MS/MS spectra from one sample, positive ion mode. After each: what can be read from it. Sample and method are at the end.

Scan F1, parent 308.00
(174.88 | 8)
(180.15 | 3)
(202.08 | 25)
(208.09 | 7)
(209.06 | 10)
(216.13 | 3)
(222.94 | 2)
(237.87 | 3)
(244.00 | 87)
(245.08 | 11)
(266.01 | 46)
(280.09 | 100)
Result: Reads as inorganic or metal-containing ion. This scan alone may not settle the call. Eluted at 254 s. Energy setting: 35.

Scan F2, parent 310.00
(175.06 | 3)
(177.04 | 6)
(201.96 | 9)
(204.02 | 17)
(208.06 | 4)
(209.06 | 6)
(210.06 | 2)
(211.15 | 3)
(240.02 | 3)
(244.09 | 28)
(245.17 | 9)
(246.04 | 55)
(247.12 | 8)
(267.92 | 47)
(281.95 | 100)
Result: Reads as inorganic or metal-containing ion. This scan alone may not settle the call. Eluted at 253 s. Energy setting: 35.

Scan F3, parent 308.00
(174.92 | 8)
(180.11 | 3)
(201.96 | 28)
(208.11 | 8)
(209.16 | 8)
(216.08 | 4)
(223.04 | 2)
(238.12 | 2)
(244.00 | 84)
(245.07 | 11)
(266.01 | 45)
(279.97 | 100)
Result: Reads as inorganic or metal-containing ion. This scan alone may not settle the call. Eluted at 253 s. Energy setting: 35.

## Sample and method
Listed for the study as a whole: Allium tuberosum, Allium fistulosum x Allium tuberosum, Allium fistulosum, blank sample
Acquired on: LTQ-FT (Thermo Fisher Scientific)
This injection: tissue: leaf; organism: Allium tuberosum; cultivar: Kinumidori
Dataset: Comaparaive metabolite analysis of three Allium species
